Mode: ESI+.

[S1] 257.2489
101.0593 (2, C5H9O2+), 103.0750 (5, C5H11O2+), 107.0849 (2, C8H11+), 109.1004 (2, C8H13+), 111.0796 (3, C7H11O+), 117.0899 (3), 125.0952 (2, C8H13O+), 135.1171 (3, C10H15+), 139.1115 (6, C9H15O+), 145.1233 (2), 149.1319 (3), 153.1272 (3), 159.1381 (8, C9H19O2+ (loss of C7H14)), 163.1471 (3), 173.1544 (5, C10H21O2+ (loss of C6H12)), 187.1694 (5, C11H23O2+ (loss of C5H10)), 201.1846 (4, C12H25O2+ (loss of C4H8)), 215.2002 (5, C13H27O2+ (loss of C3H6)), 219.2124 (4), 220.2134 (2), 237.2201 (2), 257.2480 (100, C16H33O2+ (precursor))
Annotation: Best ion formula, uncertain: C16H33O2+. (p = 0.80). RT 598 s.
Possible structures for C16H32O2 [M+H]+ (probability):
- Methyl pentadecanoate, CCCCCCCCCCCCCCC(=O)OC: 18%
- something else: 82%

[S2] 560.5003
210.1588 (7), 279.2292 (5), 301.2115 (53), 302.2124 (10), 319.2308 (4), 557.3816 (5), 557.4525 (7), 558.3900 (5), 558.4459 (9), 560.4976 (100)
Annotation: Ion formula C34H67NNaO3+; adduct and structure open. This ion alone may not settle the call. RT 597 s.

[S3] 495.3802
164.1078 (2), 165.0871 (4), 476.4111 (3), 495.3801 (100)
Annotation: Best ion formula, uncertain: C31H52NaO3+. RT 596 s.

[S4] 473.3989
86.8663 (4), 135.0796 (5, C9H11O+), 147.0793 (5), 148.0825 (4), 149.0961 (9, C10H13O+), 153.0925 (5), 165.0912 (65, C10H13O2+), 166.0949 (8), 189.1261 (10), 195.1033 (7), 207.1012 (100, C12H15O3+), 208.1058 (19), 431.3878 (5, C29H51O2+ (loss of C2H2O)), 471.3582 (9), 473.3981 (41, C31H53O3+ (precursor))
Annotation: [M+H]+ of C31H52O3; a weak lead is alpha-TOCHOPHERYL ACETATE, CC(=O)Oc1c(C)c(C)c2c(c1C)CCC(C)(CCCC(C)CCCC(C)CCCC(C)C)O2 or something close to it. Likely class: Prenol lipids. (p = 0.67). RT 598 s.
Possible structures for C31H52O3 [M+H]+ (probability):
- alpha-TOCHOPHERYL ACETATE, CC(=O)Oc1c(C)c(C)c2c(c1C)CCC(C)(CCCC(C)CCCC(C)CCCC(C)C)O2: 67%
- CC(=O)Oc1c(C)c(C)c2c(c1C)CCC(C)(CCCCC(C)CCCC(C)CCC(C)C)O2: 3%
- something else: 30%

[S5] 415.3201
115.0745 (7, C6H11O2+), 121.1029 (11), 133.0997 (17), 145.1019 (7, C11H13+), 147.1172 (18, C11H15+), 149.1319 (8, C11H17+), 157.1013 (25, C12H13+), 159.1171 (22, C12H15+), 171.1193 (8), 175.1102 (11), 193.1993 (7), 199.1414 (8), 211.1510 (9), 219.2166 (7), 225.1660 (8), 253.1937 (59, C19H25+), 254.1961 (16), 271.2067 (100, C19H27O+), 272.2110 (21), 412.3964 (9), 413.2618 (14), 415.3200 (92, C27H43O3+ (precursor))
Annotation: [M+H]+ of C27H42O3; probably diosgenin, CC1CCC2(OC1)OC1CC3C4CC=C5CC(O)CCC5(C)C4CCC3(C)C1C2C or a near isomer. A better scan would help confirm this. (p = 0.72). RT 597 s.
Possible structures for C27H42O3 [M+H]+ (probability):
- diosgenin, CC1CCC2(OC1)OC1CC3C4CC=C5CC(O)CCC5(C)C4CCC3(C)C1C2C: 40%
- CC1CCC2(OC1)OC1CC3C4CC(O)C5CC=CCC5(C)C4CCC3(C)C1C2C: 6%
- Pseudodiosgenin, CC1=C(CCC(C)CO)OC2CC3C4CC=C5CC(O)CCC5(C)C4CCC3(C)C12: 3%
- something else: 51%

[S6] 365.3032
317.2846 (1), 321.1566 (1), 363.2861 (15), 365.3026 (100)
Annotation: Best ion formula, uncertain: C21H42NaO3+. RT 598 s.

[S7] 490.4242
135.0787 (7), 137.0962 (9, C9H13O+), 165.0910 (100, C10H13O2+), 166.0920 (12), 177.0914 (7, C11H13O2+), 189.1281 (5, C13H17O+), 207.1008 (66, C12H15O3+), 208.1044 (11), 429.3721 (8, C29H49O2+ (loss of C2H7NO)), 455.1211 (4), 473.3975 (31, C31H53O3+ (loss of NH3)), 474.4000 (16)
Annotation: [M+NH4]+ of C31H52O3; probably alpha-TOCHOPHERYL ACETATE, CC(=O)Oc1c(C)c(C)c2c(c1C)CCC(C)(CCCC(C)CCCC(C)CCCC(C)C)O2 or a near isomer. Likely class: Prenol lipids. (p = 0.77). RT 592 s.
Possible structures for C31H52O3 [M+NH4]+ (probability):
- alpha-TOCHOPHERYL ACETATE, CC(=O)Oc1c(C)c(C)c2c(c1C)CCC(C)(CCCC(C)CCCC(C)CCCC(C)C)O2: 77%
- something else: 23%

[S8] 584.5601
93.0676 (7), 125.0933 (6), 135.1162 (7, C10H15+), 197.1336 (5), 223.1432 (6), 268.2643 (8, C17H34NO+), 268.2962 (5), 270.2838 (5), 280.3002 (23, C19H38N+), 298.3095 (43, C19H40NO+), 299.3138 (6), 322.3139 (6), 340.3236 (6), 341.3246 (6), 363.2706 (5), 397.3655 (5, C25H49O3+), 421.2533 (5), 548.5315 (8), 566.5474 (40, C36H72NO3+ (loss of H2O)), 567.5466 (18), 568.5547 (7), 584.5605 (100, C36H74NO4+ (precursor))
Annotation: Likely formula C36H73NO4 ([M+H]+, ion C36H74NO4+). Likely class: Sphingolipids. A better scan would help confirm this. (p = 0.87). RT 599 s.

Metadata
Organism: Homo sapiens
Acquired on: maXis
Study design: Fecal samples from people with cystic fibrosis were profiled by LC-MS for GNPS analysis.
Clinical group: cystic fibrosis
Material: feces
Project: CF Fecal study
Accession: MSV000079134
